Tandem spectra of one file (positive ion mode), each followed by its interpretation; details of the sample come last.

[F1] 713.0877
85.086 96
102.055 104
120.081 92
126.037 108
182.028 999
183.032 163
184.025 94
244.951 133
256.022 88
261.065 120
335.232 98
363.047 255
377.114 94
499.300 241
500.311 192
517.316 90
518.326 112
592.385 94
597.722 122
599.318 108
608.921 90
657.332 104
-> Small ions: 120.081 C8H10N+, 102.055 C4H8NO2+. Formula: undetermined. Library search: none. RT 3.8 min.

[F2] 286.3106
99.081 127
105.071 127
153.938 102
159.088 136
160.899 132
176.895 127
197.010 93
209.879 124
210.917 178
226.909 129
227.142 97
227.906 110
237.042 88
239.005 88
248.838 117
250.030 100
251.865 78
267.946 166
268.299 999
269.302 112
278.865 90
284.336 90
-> Probably SPB 18:0;O, C18H39NO, as [M+H]+. Much of the strong signal is not assigned to this ion. RT 5.8 min.

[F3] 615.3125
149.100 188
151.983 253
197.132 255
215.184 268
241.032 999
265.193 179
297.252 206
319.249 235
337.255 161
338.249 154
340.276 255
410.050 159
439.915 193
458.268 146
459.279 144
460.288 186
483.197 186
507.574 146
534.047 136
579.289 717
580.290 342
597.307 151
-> C30H51N2O7S2+; most likely C30H50N2O7S2 as [M+H]+. No structure assigned. This scan alone may not settle the call. Estimated probability 0.83. RT 4.3 min.
Assigned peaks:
- 579.289 C30H47N2O5S2+ (2 H2O lost)
- 483.197 C23H35N2O5S2+ (C7H16O2 lost)
- 460.288 C27H42NO3S+ (C3H9NO4S lost)
- 459.279 C24H43O6S+ (C6H8N2OS lost)
- 340.276 C24H36O+•
- 337.255 C21H37OS+
- 297.252 C17H33N2O2+
- 265.193 C12H29N2O2S+
- 197.132 C15H17+
- 149.100 C7H17OS+
Possible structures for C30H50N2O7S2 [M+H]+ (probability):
- CC(CCC(=O)NC(CSSCC(N)C(=O)O)C(=O)O)C1CCC2C3CCC4CC(O)CCC4(C)C3CC(O)C12C (in silico), p=19%
- something else, p=81%

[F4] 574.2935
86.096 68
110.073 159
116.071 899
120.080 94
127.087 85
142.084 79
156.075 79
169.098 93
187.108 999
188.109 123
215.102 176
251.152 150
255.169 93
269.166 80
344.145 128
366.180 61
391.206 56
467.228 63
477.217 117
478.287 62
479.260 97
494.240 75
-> Small ions: 127.087 C6H11N2O+, 120.080 C8H10N+, 116.071 C5H10NO2+, 86.096 C5H12N+. Formula: undetermined. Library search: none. RT 3.0 min.

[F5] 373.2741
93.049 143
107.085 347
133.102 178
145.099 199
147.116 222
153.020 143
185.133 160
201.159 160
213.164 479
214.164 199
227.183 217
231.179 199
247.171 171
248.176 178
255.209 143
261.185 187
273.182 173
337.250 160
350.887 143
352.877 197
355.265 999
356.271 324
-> The ion is C24H37O3+. RT 4.0 min.

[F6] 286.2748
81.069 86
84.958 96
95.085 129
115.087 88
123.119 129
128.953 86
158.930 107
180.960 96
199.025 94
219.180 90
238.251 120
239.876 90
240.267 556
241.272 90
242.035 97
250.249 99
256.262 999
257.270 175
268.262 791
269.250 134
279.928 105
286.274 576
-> The ion is C17H36NO2+. RT 5.4 min.

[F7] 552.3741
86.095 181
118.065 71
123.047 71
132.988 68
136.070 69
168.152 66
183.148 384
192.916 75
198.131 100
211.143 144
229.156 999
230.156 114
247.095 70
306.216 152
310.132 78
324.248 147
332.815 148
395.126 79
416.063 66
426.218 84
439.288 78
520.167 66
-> Tentative composition C28H50N5O6+. This scan alone may not settle the call. RT 3.1 min.

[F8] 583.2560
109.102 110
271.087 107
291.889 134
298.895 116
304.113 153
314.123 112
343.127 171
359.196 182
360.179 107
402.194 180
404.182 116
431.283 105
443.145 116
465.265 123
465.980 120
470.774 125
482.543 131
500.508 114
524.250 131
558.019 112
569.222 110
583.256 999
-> Tentative composition C33H35N4O6+. RT 5.1 min.

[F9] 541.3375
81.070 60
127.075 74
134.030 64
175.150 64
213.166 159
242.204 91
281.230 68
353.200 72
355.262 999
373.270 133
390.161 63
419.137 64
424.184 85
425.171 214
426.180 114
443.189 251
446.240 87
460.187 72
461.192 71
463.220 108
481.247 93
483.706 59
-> The ion is C29H49O9+. This scan alone may not settle the call. Much of the strong signal is not assigned to this ion. RT 4.5 min.

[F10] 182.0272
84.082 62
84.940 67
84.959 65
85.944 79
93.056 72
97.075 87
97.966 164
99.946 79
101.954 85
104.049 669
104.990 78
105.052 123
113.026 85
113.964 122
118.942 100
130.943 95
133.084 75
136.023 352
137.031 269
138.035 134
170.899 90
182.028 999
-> C8H8NO2S+; most likely C8H7NO2S as [M+H]+. No structure assigned. RT 3.8 min.

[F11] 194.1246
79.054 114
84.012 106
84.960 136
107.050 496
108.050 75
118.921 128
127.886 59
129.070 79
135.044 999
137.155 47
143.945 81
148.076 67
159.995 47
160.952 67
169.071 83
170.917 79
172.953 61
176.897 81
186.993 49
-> Formula: undetermined. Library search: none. RT 5.2 min.

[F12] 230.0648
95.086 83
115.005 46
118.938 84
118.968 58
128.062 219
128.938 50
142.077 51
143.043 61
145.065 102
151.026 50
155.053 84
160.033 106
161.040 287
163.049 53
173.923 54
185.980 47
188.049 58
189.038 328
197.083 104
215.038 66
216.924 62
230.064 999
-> Tentative composition C13H12NOS+. This scan alone may not settle the call. RT 4.7 min.

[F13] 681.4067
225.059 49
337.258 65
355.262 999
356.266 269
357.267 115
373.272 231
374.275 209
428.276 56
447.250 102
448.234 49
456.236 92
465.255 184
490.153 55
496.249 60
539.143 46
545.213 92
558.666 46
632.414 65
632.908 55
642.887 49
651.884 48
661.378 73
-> Tentative composition C36H58NO11+. What was isolated is the M+1 isotope of that ion. Estimated probability 0.64. RT 5.0 min.

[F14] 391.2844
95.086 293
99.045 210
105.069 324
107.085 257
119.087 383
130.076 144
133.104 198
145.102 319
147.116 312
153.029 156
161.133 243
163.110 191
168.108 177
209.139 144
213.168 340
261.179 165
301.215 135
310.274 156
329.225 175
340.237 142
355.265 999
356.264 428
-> The ion is C24H39O4+. Much of the strong signal is not assigned to this ion. RT 4.0 min.

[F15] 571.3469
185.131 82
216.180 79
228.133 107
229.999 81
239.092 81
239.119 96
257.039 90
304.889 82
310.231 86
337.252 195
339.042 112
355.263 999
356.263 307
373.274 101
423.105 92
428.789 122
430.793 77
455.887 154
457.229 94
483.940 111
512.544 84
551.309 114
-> The ion is C30H51O10+. This scan alone may not settle the call. Much of the strong signal is not assigned to this ion. RT 4.3 min.

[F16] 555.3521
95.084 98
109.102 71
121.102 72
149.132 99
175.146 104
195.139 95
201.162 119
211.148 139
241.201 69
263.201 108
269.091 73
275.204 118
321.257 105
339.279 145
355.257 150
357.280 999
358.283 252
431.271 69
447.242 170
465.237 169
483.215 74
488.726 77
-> C30H51O9+; most likely C30H50O9 as [M+H]+. No structure assigned. Much of the strong signal is not assigned to this ion. RT 5.0 min.

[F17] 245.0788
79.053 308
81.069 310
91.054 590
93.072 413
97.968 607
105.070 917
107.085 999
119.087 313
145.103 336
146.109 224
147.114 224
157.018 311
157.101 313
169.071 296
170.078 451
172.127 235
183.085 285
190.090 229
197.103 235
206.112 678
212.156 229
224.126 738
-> Tentative composition C12H14NaO4+. Much of the strong signal is not assigned to this ion. RT 4.9 min.

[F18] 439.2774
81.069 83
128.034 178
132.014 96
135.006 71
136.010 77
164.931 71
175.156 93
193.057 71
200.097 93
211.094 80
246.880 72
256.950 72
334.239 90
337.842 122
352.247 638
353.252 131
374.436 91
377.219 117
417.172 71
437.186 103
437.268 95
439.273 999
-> Small ions: 128.034 C5H6NO3+, 81.069 C6H9+. Formula: undetermined. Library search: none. RT 6.1 min.

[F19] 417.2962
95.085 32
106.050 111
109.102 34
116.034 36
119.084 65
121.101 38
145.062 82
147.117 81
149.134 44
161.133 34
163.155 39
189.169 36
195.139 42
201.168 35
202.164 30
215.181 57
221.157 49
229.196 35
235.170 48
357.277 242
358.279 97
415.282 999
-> Tentative composition C21H41N2O6+. This scan alone may not settle the call. RT 6.0 min.

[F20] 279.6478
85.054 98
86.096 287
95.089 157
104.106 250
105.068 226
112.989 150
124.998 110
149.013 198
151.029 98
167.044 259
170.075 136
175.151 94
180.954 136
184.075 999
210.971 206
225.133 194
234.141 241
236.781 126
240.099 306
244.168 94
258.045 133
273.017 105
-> Formula: undetermined. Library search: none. RT 6.0 min.

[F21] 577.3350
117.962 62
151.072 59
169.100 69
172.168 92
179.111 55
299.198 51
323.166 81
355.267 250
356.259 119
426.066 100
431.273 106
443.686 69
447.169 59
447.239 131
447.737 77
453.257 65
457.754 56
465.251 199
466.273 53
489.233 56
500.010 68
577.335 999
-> The ion is C30H50NaO9+. Another ion of the same compound would help confirm this. RT 4.9 min.

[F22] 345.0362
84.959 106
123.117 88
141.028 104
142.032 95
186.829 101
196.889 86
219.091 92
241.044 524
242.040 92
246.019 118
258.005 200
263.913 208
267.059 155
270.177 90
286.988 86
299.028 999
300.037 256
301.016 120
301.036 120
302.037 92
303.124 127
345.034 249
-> Tentative composition C16H13N2O3S2+. This scan alone may not settle the call. RT 4.8 min.

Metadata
Source given for the study: multiple bacteria species
MS platform: maXis
Study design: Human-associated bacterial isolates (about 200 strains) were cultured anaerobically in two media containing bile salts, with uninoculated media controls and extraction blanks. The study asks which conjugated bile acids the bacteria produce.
Time: 72 h anaerobic incubation
Medium: fecal culture medium with bile salts
Method: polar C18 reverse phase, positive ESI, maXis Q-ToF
Strain: Bacteroides sp. 2_1_22
Material: bacterial culture
Extract: methanol
Data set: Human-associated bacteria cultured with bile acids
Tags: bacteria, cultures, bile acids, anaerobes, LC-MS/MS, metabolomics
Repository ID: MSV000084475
